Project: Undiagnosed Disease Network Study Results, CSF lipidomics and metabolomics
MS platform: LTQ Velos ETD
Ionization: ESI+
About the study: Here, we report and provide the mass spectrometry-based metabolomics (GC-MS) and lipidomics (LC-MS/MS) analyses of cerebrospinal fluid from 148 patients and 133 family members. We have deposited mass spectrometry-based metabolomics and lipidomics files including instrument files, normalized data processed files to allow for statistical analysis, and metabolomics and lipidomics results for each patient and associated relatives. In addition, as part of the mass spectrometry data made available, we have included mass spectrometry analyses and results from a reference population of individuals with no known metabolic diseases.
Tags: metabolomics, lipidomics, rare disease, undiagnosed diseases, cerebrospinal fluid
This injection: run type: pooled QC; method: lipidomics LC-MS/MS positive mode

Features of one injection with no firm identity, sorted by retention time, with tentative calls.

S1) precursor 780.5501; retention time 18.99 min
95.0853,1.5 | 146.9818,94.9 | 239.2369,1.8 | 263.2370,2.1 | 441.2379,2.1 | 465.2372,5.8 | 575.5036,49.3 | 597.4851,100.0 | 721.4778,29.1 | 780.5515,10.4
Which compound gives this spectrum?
Likely formula C42H80NO8P ([M+Na]+, ion C42H80NNaO8P+). Likely class: Glycerophospholipids. (p = 0.83).
Fragment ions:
146.9818 C2H5NaO4P+
465.2372 C23H39NaO6P+
575.5036 C37H67O4+
721.4778 C39H71NaO8P+ (loss of C3H9N)
780.5515 C42H80NNaO8P+ (precursor)

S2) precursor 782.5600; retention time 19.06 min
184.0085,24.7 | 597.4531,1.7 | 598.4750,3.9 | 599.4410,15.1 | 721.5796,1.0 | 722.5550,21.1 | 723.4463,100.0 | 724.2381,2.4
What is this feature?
Ion formula probably C42H80NNaO8P+. What was isolated is the M+2 isotope of that ion.

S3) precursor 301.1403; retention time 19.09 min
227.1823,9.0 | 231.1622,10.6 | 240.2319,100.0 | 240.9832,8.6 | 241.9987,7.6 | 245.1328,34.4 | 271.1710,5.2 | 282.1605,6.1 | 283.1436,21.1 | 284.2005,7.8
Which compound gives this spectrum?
Composition C16H22NaO4+; not identified further. Another ion of the same compound would help confirm this.

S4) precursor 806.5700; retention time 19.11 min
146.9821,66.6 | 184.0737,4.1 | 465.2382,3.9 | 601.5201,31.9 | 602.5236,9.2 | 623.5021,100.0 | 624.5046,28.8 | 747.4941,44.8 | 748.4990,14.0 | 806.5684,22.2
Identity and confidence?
Ion formula probably C44H82NNaO8P+. Likely class: Glycerophospholipids. (p = 0.74).
Fragment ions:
146.9821 C2H5NaO4P+
601.5201 C39H69O4+
747.4941 C41H73NaO8P+ (loss of C3H9N)
806.5684 C44H82NNaO8P+ (precursor)

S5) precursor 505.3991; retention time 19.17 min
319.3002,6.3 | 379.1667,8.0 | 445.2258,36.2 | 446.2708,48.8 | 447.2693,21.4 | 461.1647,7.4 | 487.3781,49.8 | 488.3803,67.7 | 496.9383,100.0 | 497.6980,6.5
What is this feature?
Ion formula probably C30H53N2O4+. A better scan would help confirm this. Much of the strong signal is not assigned to this ion.

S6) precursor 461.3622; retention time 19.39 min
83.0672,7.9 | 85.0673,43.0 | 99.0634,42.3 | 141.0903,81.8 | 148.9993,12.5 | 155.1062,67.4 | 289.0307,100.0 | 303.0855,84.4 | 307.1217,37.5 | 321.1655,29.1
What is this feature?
Composition C29H49O4+; not identified further. A better scan would help confirm this. Much of the strong signal is not assigned to this ion.

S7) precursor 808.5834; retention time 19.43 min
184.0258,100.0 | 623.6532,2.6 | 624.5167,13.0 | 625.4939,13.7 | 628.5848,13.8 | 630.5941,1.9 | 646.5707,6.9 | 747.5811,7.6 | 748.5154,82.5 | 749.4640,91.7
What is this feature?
Ion formula probably C46H83NO8P+. Much of the strong signal is not assigned to this ion.

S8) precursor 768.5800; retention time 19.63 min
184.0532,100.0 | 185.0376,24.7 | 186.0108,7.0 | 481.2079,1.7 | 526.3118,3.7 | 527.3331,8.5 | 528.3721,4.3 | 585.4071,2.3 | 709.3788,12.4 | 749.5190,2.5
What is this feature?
A weak lead: PC 36:3, C44H82NO8P, [M+H-H2O]+. What was isolated is the M+2 isotope of that ion. (p = 0.59)

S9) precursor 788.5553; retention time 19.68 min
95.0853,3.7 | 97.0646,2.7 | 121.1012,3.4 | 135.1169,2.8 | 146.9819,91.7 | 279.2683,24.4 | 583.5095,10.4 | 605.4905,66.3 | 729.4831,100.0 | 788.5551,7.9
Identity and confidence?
Probably PC O-36:5, C44H80NO7P, as [M+Na]+. (p = 0.89).
Fragment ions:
146.9819 C2H5NaO4P+
279.2683 C19H35O+
583.5095 C39H67O3+
729.4831 C41H71NaO7P+ (loss of C3H9N)
788.5551 C44H80NNaO7P+ (precursor)

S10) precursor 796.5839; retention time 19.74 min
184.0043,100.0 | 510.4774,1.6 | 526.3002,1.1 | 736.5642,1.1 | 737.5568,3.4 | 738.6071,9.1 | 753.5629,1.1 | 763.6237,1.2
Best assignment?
Ion formula probably C45H83NO8P+.

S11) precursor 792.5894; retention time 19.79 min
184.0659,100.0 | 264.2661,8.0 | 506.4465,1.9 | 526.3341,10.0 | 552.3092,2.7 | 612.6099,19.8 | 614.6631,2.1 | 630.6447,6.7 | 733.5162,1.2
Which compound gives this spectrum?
Ion formula probably C46H83NO7P+.

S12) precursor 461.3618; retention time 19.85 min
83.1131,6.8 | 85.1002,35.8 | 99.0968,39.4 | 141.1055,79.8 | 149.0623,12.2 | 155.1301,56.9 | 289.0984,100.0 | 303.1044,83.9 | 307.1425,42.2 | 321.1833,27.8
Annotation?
Composition C29H49O4+; not identified further. A better scan would help confirm this. Much of the strong signal is not assigned to this ion.

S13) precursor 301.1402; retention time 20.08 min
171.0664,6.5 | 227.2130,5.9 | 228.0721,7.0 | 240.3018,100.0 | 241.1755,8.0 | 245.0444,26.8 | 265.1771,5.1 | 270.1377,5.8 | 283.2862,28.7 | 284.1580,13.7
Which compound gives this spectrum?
Composition C16H22NaO4+; not identified further. Another ion of the same compound would help confirm this.

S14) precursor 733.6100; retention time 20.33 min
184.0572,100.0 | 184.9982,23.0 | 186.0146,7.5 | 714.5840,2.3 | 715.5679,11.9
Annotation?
Ion formula probably C42H86O7P+. A better scan would help confirm this.

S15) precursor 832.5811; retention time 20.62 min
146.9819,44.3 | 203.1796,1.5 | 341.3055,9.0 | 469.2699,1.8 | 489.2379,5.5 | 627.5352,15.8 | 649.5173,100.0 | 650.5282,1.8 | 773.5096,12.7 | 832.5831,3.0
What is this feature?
A weak lead: PC 38:4, C46H84NO8P, [M+Na]+. (p = 0.50).
Fragment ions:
146.9819 C2H5NaO4P+
341.3055 C21H41O3+
489.2379 C25H39NaO6P+
627.5352 C41H71O4+
773.5096 C43H75NaO8P+ (loss of C3H9N)
832.5831 C46H84NNaO8P+ (precursor)

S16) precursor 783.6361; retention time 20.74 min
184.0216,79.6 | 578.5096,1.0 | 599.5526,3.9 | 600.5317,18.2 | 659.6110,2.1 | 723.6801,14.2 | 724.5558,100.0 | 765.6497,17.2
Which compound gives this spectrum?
Ion formula probably C45H88N2O6P+. A better scan would help confirm this.

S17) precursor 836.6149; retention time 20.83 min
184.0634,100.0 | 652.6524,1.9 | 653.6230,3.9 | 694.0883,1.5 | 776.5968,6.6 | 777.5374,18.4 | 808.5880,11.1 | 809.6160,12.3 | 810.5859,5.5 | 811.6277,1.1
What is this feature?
Ion formula probably C48H87NO8P+. A better scan would help confirm this.

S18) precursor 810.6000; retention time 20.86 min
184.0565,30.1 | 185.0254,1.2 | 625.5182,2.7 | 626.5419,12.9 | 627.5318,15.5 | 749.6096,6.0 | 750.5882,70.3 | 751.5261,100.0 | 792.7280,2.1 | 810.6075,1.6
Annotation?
Probably PC 38:4, C46H84NO8P, as [M+H]+.

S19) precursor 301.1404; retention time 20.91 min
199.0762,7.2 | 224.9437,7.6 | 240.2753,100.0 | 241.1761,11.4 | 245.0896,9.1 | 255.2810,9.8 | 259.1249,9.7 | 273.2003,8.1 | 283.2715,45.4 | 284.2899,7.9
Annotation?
Ion formula probably C16H22NaO4+. A better scan would help confirm this.

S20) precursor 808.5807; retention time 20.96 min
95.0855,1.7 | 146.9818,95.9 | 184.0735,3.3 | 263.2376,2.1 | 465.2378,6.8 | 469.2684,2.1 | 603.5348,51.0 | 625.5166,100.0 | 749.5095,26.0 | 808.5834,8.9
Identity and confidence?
Likely formula C44H84NO8P ([M+Na]+, ion C44H84NNaO8P+). Likely class: Glycerophospholipids. (p = 0.70).
Fragment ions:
146.9818 C2H5NaO4P+
465.2378 C23H39NaO6P+
603.5348 C39H71O4+
749.5095 C41H75NaO8P+ (loss of C3H9N)
808.5834 C44H84NNaO8P+ (precursor)

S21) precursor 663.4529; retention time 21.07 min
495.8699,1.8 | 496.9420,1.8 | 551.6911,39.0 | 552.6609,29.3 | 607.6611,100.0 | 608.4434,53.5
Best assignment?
Composition C42H64O4P+; not identified further. A better scan would help confirm this. Much of the strong signal is not assigned to this ion.

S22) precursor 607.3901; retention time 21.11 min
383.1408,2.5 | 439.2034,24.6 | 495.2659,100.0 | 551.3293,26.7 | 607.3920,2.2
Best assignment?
Likely formula C38H55O4P ([M+H]+, ion C38H56O4P+). Likely class: Organic phosphoric acids and derivatives. (p = 0.88).
Possible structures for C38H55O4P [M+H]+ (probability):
CC(C)(C)c1ccc(OP(=O)(Oc2ccc(C(C)(C)C)cc2C(C)(C)C)Oc2ccc(C(C)(C)C)cc2C(C)(C)C)cc1 (in silico) (16%)
(2-tert-butylphenyl) bis(2,4-ditert-butylphenyl) phosphate, CC(C)(C)c1ccc(OP(=O)(Oc2ccccc2C(C)(C)C)Oc2ccc(C(C)(C)C)cc2C(C)(C)C)c(C(C)(C)C)c1 (4%)
other (80%)
Fragment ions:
439.2034 C26H32O4P+
495.2659 C30H40O4P+
551.3293 C34H48O4P+ (loss of C4H8)
607.3920 C38H56O4P+ (precursor)

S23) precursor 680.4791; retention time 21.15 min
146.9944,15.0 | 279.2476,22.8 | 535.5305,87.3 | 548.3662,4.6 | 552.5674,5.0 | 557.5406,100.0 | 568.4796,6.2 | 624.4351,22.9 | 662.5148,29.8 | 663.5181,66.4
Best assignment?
Ion formula probably C42H67NO4P+. Another ion of the same compound would help confirm this. Much of the strong signal is not assigned to this ion.

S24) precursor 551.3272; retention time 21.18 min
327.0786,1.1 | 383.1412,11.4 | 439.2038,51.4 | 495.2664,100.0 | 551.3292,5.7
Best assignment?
Likely formula C34H47O4P ([M+H]+, ion C34H48O4P+). (p = 0.75).
Possible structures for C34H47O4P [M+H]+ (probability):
bis(2,4-ditert-butylphenyl) phenyl phosphate, CC(C)(C)c1ccc(OP(=O)(Oc2ccccc2)Oc2ccc(C(C)(C)C)cc2C(C)(C)C)c(C(C)(C)C)c1 (28%)
CC(C)(C)c1ccc(OP(=O)(Oc2ccc(C(C)(C)C)cc2)Oc2ccc(C(C)(C)C)cc2C(C)(C)C)cc1 (in silico) (3%)
other (69%)
Fragment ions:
383.1412 C22H24O4P+
439.2038 C26H32O4P+
495.2664 C30H40O4P+ (loss of C4H8)
551.3292 C34H48O4P+ (precursor)

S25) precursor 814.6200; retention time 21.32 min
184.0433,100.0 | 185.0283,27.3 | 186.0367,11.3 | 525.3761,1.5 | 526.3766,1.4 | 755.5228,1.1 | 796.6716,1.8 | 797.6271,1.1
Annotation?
Ion formula probably C46H87NO8P+. What was isolated is the M+2 isotope of that ion. (p = 0.60)

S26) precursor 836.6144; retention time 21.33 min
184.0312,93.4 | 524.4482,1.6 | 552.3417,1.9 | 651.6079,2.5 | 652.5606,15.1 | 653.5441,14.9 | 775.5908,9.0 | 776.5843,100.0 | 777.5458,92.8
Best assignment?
Ion formula probably C48H87NO8P+. A better scan would help confirm this. (p = 0.72).
Fragment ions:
777.5458 C45H78O8P+ (loss of C3H9N)

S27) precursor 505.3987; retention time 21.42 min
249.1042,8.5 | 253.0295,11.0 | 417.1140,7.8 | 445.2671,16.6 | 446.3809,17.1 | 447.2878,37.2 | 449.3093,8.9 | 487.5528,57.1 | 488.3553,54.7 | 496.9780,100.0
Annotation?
Ion formula probably C30H53N2O4+. A better scan would help confirm this. Much of the strong signal is not assigned to this ion.

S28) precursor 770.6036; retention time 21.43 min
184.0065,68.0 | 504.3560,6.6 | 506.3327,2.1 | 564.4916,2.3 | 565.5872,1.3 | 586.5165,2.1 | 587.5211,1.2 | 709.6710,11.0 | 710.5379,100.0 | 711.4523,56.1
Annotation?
Ion formula probably C44H85NO7P+. Much of the strong signal is not assigned to this ion.

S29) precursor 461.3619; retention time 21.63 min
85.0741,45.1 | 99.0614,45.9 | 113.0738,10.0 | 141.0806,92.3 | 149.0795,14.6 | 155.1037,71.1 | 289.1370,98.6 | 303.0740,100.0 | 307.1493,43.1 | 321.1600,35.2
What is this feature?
Composition C29H49O4+; not identified further. A better scan would help confirm this. Much of the strong signal is not assigned to this ion.

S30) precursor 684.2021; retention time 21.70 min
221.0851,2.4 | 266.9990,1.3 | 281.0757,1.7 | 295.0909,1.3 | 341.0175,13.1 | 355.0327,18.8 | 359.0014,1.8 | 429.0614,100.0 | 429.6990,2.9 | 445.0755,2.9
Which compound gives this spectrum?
Reads as siloxane background ion. A better scan would help confirm this. (p = 0.93)

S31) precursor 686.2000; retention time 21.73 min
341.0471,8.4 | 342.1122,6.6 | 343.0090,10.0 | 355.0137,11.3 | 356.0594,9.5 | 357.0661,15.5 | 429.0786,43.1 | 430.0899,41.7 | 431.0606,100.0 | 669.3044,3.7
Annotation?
Reads as siloxane background ion. A better scan would help confirm this. (p = 0.93)

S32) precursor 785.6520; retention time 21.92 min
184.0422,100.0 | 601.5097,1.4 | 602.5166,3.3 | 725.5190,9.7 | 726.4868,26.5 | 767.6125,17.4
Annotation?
Ion formula probably C45H90N2O6P+.

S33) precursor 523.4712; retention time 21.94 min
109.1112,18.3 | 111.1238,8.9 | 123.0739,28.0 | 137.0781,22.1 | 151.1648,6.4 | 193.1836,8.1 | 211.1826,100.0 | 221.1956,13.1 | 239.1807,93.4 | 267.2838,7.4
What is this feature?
Composition C33H63O4+; not identified further. A better scan would help confirm this.

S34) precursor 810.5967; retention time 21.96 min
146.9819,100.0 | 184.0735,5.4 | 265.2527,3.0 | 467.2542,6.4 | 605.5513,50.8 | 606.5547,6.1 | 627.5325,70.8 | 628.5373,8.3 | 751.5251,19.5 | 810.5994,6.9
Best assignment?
Composition C44H86NNaO8P+; not identified further. A better scan would help confirm this. (p = 0.91).
Fragment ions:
146.9819 C2H5NaO4P+
467.2542 C23H41NaO6P+
605.5513 C39H73O4+
751.5251 C41H77NaO8P+ (loss of C3H9N)
810.5994 C44H86NNaO8P+ (precursor)
